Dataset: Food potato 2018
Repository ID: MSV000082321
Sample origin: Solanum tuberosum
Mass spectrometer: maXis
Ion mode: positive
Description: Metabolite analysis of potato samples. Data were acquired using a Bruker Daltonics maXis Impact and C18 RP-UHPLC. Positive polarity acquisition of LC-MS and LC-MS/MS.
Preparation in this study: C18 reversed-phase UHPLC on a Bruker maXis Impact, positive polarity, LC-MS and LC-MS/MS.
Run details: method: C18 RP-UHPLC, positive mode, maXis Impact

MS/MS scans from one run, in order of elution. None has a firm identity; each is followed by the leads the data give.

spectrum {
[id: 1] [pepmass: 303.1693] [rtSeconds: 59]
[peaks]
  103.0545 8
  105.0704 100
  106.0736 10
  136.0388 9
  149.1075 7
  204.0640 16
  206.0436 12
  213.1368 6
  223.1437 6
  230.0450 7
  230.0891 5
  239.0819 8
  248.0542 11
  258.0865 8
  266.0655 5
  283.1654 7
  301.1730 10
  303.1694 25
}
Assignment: Ion formula probably C17H23N2O3+.
Fragment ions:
- m/z 103.0545 C8H7+
- m/z 105.0704 C8H9+ loss of C9H14N2O3
- m/z 136.0388 C7H6NO2+ loss of C10H17NO
- m/z 149.1075 C9H13N2+ loss of C8H10O3
- m/z 204.0640 C11H10NO3+ loss of C6H13N
- m/z 213.1368 C14H17N2+ loss of C3H6O3
- m/z 223.1437 C12H19N2O2+ loss of C5H4O
- m/z 303.1694 C17H23N2O3+ (precursor)

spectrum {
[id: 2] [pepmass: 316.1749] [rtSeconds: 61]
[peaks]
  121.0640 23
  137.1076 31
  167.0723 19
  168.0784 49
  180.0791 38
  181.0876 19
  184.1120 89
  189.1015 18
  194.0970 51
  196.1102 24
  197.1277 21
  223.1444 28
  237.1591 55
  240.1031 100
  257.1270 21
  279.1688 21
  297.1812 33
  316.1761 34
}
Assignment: Small ions: 137.1076 C8H13N2+. No formula scored well. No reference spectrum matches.

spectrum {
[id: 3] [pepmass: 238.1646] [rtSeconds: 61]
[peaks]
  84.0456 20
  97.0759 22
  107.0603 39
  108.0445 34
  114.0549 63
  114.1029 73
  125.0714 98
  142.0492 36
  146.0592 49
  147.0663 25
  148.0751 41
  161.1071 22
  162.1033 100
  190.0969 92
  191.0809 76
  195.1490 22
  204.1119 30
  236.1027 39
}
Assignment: Small ions: 97.0759 C5H9N2+. Tentative formulas, best first: C11H20N5O+ (score 0.21, explains 57%). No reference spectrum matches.

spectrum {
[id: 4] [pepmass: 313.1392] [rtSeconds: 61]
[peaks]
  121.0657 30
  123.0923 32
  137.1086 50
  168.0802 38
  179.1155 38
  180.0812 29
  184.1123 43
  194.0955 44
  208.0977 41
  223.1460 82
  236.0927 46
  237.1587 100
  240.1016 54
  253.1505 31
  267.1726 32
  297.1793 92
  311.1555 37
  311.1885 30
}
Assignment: Likely formula C14H20N2O6 ([M+H]+, ion C14H21N2O6+). A better scan would help confirm this.
Fragment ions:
- m/z 121.0657 C8H9O+ loss of C6H12N2O5
- m/z 123.0923 C7H11N2+ loss of C7H10O6
- m/z 168.0802 C12H10N+ loss of C2H11NO6
- m/z 180.0812 C13H10N+ loss of CH11NO6
- m/z 184.1123 C13H14N+ loss of CH7NO6
- m/z 208.0977 C11H14NO3+ loss of C3H7NO3
- m/z 236.0927 C12H14NO4+ loss of C2H7NO2

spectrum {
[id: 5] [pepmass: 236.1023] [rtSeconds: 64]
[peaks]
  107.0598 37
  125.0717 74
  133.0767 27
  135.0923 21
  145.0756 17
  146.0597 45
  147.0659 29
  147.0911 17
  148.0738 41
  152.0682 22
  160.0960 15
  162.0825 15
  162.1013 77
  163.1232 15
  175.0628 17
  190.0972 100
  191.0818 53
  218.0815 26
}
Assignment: Precursor loses CH3NO to 191.0818, CH2O2 to 190.0972, C2H2O3 to 162.1013, C5H7NO3 to 107.0598. Tentative formulas, best first: C11H14N3O3+ (score 0.89, explains 70%). Top candidate: [M+H]+ of C11H13N3O3. If C11H14N3O3+: assigned ions: 191.0818 C10H11N2O2+, 190.0972 C10H12N3O+, 162.1013 C9H12N3+, 147.0911 C9H11N2+, 146.0597 C9H8NO+, 145.0756 C9H9N2+, 135.0923 C8H11N2+, 133.0767 C8H9N2+, 125.0717 C6H9N2O+, 107.0598 C6H7N2+. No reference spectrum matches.

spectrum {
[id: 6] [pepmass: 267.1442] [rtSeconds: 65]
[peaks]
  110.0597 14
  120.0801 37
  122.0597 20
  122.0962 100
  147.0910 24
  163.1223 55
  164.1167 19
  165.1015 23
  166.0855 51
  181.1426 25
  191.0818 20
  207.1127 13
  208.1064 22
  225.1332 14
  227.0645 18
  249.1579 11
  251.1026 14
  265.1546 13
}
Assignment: Likely formula C12H18N4O3 ([M+H]+, ion C12H19N4O3+).
Fragment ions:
- m/z 110.0597 C6H8NO+ loss of C6H11N3O2
- m/z 120.0801 C8H10N+ loss of C4H9N3O3
- m/z 122.0597 C7H8NO+ loss of C5H11N3O2
- m/z 122.0962 C8H12N+ loss of C4H7N3O3
- m/z 147.0910 C9H11N2+ loss of C3H8N2O3
- m/z 163.1223 C10H15N2+ loss of C2H4N2O3
- m/z 165.1015 C9H13N2O+ loss of C3H6N2O2
- m/z 166.0855 C9H12NO2+ loss of C3H7N3O
- m/z 191.0818 C10H11N2O2+ loss of C2H8N2O
- m/z 207.1127 C11H15N2O2+ loss of CH4N2O
- m/z 208.1064 C10H14N3O2+ loss of C2H5NO
- m/z 225.1332 C10H17N4O2+ loss of C2H2O

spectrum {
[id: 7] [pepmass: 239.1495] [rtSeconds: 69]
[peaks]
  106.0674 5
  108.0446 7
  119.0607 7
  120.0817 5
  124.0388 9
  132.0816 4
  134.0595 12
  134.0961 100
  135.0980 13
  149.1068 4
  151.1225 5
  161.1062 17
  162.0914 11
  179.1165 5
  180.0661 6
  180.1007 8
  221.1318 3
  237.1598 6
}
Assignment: Small ions: 134.0961 C9H12N+. Tentative formulas, best first: C11H19N4O2+ (score 0.24, explains 76%). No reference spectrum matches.

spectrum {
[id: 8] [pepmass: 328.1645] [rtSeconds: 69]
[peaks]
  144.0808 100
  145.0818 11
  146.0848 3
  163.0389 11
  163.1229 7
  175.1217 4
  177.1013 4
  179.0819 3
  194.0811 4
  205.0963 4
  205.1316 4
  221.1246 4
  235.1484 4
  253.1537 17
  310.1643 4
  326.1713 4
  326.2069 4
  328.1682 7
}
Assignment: Ion formula probably C18H22N3O3+. A better scan would help confirm this.
Fragment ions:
- m/z 144.0808 C10H10N+ loss of C8H12N2O3
- m/z 163.0389 C9H7O3+ loss of C9H15N3
- m/z 163.1229 C10H15N2+ loss of C8H7NO3
- m/z 175.1217 C11H15N2+ loss of C7H7NO3
- m/z 328.1682 C18H22N3O3+ (precursor)
